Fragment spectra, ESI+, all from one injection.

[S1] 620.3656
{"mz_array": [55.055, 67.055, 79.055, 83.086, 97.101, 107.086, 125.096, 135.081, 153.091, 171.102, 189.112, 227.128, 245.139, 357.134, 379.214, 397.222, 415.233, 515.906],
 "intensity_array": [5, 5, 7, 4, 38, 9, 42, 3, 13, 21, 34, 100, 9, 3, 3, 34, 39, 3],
 "label": ["C4H7+", "C5H7+", "C6H7+", "C6H11+", "C7H13+", "C8H11+", "C8H13O+", "", "C9H13O2+", "C9H15O3+", "C9H17O4+", "C12H19O4+", "C12H21O5+", "", "", "C21H33O7+", "C21H35O8+", ""]}
Call: Ion formula probably C30H54NO12+. tR 631 s.

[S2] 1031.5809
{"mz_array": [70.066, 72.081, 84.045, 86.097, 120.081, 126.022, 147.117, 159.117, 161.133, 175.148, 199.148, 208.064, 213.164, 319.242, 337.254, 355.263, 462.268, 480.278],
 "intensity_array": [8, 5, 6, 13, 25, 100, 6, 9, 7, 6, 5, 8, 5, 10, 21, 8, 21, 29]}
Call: No confident formula. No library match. tR 483 s.

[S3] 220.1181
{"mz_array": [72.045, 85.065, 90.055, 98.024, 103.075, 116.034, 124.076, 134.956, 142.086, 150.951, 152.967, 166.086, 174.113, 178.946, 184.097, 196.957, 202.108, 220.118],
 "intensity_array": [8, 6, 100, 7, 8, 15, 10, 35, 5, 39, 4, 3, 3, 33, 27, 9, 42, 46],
 "label": ["C3H6NO+", "C5H9O+", "C3H8NO2+", "C4H4NO2+", "C5H11O2+ (*C(O)C(C)(C)CO)", "C4H6NO3+ (*C(=O)NCCC(=O)O)", "C7H10NO+ (C2H8O4 lost)", "", "C7H12NO2+ (C2H6O3 lost)", "", "", "", "", "", "C9H14NO3+ (2 H2O lost)", "", "C9H16NO4+ (H2O lost)", "C9H18NO5+ (precursor)"]}
Call: Likely pantothenic acid, CC(C)(CO)C(O)C(=O)NCCC(=O)O (C9H17NO5, [M+H]+). (p = 0.83). tR 79 s.
Ranked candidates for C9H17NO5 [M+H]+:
pantothenic acid, CC(C)(CO)C(O)C(=O)NCCC(=O)O (83%)
not listed (17%)

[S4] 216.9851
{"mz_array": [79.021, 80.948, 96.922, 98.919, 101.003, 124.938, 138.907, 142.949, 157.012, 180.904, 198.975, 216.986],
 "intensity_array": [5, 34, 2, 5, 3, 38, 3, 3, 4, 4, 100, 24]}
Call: Reads as inorganic or metal-containing ion. (p = 0.80). tR 47 s.

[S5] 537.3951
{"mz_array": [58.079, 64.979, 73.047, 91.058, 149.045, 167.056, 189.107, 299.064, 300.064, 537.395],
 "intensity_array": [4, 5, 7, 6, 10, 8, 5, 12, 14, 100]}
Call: Reads as siloxane background ion. (p = 0.95). tR 772 s.

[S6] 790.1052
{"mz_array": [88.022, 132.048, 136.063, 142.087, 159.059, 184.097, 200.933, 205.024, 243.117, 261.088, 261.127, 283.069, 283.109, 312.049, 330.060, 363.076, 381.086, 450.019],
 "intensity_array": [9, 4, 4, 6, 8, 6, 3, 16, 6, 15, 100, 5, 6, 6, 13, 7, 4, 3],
 "label": ["C3H6NS+", "", "", "C7H12NO2+", "C6H11N2OS+", "", "", "", "", "", "", "", "", "", "", "", "", ""]}
Call: [M+Na]+ of C21H36N7O16P3S; best candidate, uncertain: Coenzyme a, CC(C)(COP(=O)(O)OP(=O)(O)OCC1OC(n2cnc3c(N)ncnc32)C(O)C1OP(=O)(O)O)C(O)C(=O)NCCC(=O)NCCS. Likely class: Purine nucleotides. (p = 0.69). tR 45 s.
Ranked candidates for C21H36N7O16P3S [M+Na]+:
Coenzyme a, CC(C)(COP(=O)(O)OP(=O)(O)OCC1OC(n2cnc3c(N)ncnc32)C(O)C1OP(=O)(O)O)C(O)C(=O)NCCC(=O)NCCS (69%)
CC(C)(COP(=O)(O)OP(=O)(O)OCC1OC(n2cnc3c(N)ncnc32)C(OP(=O)(O)O)C1O)C(O)C(=O)NCCC(=O)NCCS (3%)
not listed (28%)

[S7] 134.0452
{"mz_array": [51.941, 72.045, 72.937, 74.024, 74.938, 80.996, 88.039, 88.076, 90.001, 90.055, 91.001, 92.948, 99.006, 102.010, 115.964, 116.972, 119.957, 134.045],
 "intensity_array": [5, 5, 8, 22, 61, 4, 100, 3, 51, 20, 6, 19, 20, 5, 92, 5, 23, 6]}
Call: [M+H]+ of C4H7NO4; best candidate, uncertain: Aspartic acid, NC(CC(=O)O)C(=O)O. Some main peaks are unassigned, so the spectrum may be mixed. tR 35 s.

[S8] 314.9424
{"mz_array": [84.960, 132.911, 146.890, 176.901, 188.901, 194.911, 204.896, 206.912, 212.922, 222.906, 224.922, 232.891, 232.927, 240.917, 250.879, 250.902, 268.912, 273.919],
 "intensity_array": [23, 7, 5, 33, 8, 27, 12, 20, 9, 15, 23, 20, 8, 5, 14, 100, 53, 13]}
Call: Reads as inorganic or metal-containing ion. (p = 0.80). tR 847 s.

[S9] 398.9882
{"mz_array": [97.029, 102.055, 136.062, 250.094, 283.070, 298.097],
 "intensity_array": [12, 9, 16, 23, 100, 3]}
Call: No confident formula. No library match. tR 39 s.

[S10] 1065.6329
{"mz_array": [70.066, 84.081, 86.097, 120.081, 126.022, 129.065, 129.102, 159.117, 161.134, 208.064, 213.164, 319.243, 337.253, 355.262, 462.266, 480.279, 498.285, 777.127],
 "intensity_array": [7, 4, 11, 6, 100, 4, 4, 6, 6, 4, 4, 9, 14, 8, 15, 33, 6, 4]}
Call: No confident formula. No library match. tR 500 s.

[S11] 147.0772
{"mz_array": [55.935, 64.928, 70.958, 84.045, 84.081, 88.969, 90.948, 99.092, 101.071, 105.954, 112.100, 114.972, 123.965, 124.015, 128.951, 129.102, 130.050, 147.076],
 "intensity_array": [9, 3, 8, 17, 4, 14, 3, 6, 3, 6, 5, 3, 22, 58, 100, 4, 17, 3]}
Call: Neutral losses: NH3 to 130.050. No confident formula. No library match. tR 34 s.

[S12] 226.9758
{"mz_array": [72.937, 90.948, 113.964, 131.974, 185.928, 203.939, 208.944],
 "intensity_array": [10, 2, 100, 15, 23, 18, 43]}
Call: Reads as inorganic or metal-containing ion. (p = 0.80). tR 34 s.

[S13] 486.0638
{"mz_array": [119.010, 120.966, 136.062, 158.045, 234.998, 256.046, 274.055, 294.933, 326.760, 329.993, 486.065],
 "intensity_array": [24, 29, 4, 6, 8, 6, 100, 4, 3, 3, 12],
 "label": ["C5H4NaO2+", "", "C5H6N5+ protonated adenine", "", "", "", "", "", "", "", "C14H18N5NaO11P+ (precursor)"]}
Call: Likely N(6)-(1,2-dicarboxyethyl)-AMP, O=C(O)CC(Nc1ncnc2c1ncn2C1OC(COP(=O)(O)O)C(O)C1O)C(=O)O (C14H18N5O11P, [M+Na]+). Likely class: Purine nucleotides. (p = 0.77). tR 76 s.
Ranked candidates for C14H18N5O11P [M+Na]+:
N(6)-(1,2-dicarboxyethyl)-AMP, O=C(O)CC(Nc1ncnc2c1ncn2C1OC(COP(=O)(O)O)C(O)C1O)C(=O)O (77%)
not listed (23%)

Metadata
Species: Mus musculus
MS platform: Q Exactive
Preparation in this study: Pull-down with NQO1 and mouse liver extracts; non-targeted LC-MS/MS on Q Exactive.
Material: liver extract
Title: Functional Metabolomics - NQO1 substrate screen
Keywords: Functional Metabolomics, NQO1, Non-targeted LC-MS/MS, Pull-down
